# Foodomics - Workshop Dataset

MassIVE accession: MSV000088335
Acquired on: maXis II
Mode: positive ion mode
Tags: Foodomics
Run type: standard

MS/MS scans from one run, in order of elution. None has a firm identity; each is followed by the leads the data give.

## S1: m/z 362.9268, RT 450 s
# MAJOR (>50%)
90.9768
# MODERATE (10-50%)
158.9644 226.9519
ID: Probably not a sample metabolite as such: salt cluster ion, C5H5O10Na6+.

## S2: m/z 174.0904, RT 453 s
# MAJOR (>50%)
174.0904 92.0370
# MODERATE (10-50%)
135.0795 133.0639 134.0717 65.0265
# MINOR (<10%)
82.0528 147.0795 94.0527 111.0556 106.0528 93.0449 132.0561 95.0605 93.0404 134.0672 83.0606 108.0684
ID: Precursor loses HCN to 147.0795. By mass alone: 134.0717 C7H8N3+, 132.0561 C7H6N3+. No confident formula. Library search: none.

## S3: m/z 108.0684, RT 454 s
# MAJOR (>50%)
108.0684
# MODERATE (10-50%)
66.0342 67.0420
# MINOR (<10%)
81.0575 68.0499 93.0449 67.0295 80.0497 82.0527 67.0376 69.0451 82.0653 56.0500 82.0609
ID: Precursor loses HCN to 81.0575. By mass alone: 93.0449 C5H5N2+, 80.0497 C5H6N+, 68.0499 C4H6N+, 67.0295 C3H3N2+, 66.0342 C4H4N+. No confident formula. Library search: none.

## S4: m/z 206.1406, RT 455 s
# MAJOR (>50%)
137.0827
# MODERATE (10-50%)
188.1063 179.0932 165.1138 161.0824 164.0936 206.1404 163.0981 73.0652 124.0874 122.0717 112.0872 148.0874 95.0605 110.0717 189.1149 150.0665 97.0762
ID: Precursor loses NH3 to 189.1149, C3H6 to 164.0936, C2H7N to 161.0824. Best ion formula, uncertain: C10H16N5+.

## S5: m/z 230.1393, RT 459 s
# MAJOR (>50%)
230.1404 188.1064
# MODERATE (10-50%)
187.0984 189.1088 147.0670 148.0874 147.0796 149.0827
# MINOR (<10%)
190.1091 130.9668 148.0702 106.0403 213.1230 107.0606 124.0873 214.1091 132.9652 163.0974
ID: Best ion formula, uncertain: C12H16N5+. A better scan would help confirm this.

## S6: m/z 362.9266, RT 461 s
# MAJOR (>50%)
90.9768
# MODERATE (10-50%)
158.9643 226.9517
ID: Probably not a sample metabolite as such: salt cluster ion, C5H5O10Na6+.

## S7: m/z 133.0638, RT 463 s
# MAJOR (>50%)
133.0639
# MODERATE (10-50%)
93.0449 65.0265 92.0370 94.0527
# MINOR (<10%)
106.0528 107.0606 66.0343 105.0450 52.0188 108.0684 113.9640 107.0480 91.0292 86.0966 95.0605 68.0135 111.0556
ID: Precursor loses HCN to 106.0528. By mass alone: 105.0450 C6H5N2+, 93.0449 C5H5N2+, 91.0292 C5H3N2+, 86.0966 C5H12N+, 66.0343 C4H4N+. No confident formula. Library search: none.

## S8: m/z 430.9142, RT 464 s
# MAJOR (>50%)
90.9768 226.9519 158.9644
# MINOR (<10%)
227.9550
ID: Probably not a sample metabolite as such: salt cluster ion, C6H6O12Na7+.

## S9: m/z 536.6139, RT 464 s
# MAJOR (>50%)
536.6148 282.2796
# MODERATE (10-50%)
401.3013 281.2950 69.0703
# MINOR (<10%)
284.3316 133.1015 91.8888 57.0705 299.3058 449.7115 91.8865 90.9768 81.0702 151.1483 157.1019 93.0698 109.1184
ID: By mass alone: 151.1483 C11H19+, 133.1015 C10H13+, 81.0702 C6H9+, 69.0703 C5H9+, 57.0705 C4H9+. No confident formula. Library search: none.

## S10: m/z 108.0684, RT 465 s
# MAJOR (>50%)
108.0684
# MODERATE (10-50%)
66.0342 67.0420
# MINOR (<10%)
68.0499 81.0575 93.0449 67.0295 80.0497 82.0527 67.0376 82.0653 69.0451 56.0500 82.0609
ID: Precursor loses HCN to 81.0575. By mass alone: 93.0449 C5H5N2+, 80.0497 C5H6N+, 68.0499 C4H6N+, 67.0295 C3H3N2+, 66.0342 C4H4N+. No confident formula. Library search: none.

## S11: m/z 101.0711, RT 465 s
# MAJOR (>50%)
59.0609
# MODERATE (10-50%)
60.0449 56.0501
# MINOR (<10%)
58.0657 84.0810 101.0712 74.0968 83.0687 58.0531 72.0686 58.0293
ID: Precursor loses C2H2O to 59.0609, CH3NO to 56.0501. C4H9N2O+; most likely C4H8N2O as [M+H]+. No structure assigned.

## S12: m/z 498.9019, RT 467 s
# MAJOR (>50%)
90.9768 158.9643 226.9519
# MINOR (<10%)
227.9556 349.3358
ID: Probably not a sample metabolite as such: salt cluster ion, C7H3O10F6Na6+.

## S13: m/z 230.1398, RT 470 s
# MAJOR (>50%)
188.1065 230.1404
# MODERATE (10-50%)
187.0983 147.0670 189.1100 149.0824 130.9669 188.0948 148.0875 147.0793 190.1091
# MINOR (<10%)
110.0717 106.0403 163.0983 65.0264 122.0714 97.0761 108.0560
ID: Best ion formula, uncertain: C12H16N5+. The call may need more than this one scan.

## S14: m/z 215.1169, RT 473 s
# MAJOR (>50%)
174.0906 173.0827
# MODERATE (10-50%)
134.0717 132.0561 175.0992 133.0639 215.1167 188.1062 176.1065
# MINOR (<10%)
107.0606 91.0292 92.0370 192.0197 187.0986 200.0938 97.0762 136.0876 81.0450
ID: Precursor loses HCN to 188.1062. By mass alone: 173.0827 C9H9N4+, 107.0606 C6H7N2+, 91.0292 C5H3N2+. No confident formula. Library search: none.

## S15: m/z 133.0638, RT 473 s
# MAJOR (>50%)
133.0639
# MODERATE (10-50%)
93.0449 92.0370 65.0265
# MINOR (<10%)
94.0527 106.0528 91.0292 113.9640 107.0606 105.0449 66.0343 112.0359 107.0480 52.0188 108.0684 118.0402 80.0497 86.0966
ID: Precursor loses HCN to 106.0528. By mass alone: 118.0402 C6H4N3+, 105.0449 C6H5N2+, 93.0449 C5H5N2+, 91.0292 C5H3N2+, 66.0343 C4H4N+. No confident formula. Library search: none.

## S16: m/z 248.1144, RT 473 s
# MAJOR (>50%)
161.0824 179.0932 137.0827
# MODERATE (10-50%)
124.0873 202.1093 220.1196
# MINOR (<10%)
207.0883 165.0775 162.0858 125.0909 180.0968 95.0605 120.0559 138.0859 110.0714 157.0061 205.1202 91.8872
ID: Precursor loses CO to 220.1196, CH2O2 to 202.1093. Best ion formula, uncertain: C11H14N5O2+.

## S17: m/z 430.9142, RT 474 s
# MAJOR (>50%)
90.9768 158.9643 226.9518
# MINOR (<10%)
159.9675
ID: Probably not a sample metabolite as such: salt cluster ion, C6H6O12Na7+.

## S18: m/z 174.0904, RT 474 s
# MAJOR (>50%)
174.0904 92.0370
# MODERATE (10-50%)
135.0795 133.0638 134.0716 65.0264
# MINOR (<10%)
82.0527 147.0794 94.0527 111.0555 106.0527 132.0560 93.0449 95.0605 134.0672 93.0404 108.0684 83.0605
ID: Precursor loses HCN to 147.0794. By mass alone: 134.0716 C7H8N3+, 132.0560 C7H6N3+. No confident formula. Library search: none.

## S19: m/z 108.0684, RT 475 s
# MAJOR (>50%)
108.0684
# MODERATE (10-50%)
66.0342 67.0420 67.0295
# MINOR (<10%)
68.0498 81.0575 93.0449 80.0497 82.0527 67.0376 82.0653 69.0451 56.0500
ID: Precursor loses HCN to 81.0575. By mass alone: 93.0449 C5H5N2+, 80.0497 C5H6N+, 68.0498 C4H6N+, 67.0295 C3H3N2+, 66.0342 C4H4N+. No confident formula. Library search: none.

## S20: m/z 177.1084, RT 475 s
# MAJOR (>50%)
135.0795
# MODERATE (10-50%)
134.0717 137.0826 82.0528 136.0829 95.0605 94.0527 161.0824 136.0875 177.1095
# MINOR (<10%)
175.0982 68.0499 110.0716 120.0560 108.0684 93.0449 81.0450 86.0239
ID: No confident formula. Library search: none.

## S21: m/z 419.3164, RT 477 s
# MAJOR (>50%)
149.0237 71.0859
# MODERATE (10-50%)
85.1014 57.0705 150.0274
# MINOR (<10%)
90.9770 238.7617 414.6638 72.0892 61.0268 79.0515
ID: Tentative formulas, best first: C26H43O4+, score 0.80. The first would be C26H42O4 as [M+H]+. Under C26H43O4+: fragments: 149.0237 C8H5O3+, 71.0859 C5H11+. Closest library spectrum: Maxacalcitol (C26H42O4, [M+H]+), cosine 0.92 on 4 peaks; too weak to name it.

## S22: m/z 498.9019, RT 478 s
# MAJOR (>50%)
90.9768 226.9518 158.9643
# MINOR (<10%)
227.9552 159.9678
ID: Probably not a sample metabolite as such: salt cluster ion, C7H3O10F6Na6+.

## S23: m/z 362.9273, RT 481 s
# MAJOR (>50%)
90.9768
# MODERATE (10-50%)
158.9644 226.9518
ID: Probably not a sample metabolite as such: salt cluster ion, C5H5O10Na6+.

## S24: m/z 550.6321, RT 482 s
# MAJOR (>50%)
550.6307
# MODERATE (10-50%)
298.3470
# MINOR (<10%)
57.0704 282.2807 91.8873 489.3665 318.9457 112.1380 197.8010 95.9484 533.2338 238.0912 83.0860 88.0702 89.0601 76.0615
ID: By mass alone: 89.0601 C4H9O2+, 83.0860 C6H11+, 57.0704 C4H9+. No confident formula. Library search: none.

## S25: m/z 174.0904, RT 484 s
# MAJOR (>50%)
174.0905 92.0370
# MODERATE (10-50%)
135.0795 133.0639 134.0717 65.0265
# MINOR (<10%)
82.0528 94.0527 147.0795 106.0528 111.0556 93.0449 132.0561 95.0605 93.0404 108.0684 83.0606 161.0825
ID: Precursor loses HCN to 147.0795. By mass alone: 134.0717 C7H8N3+, 132.0561 C7H6N3+. No confident formula. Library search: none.
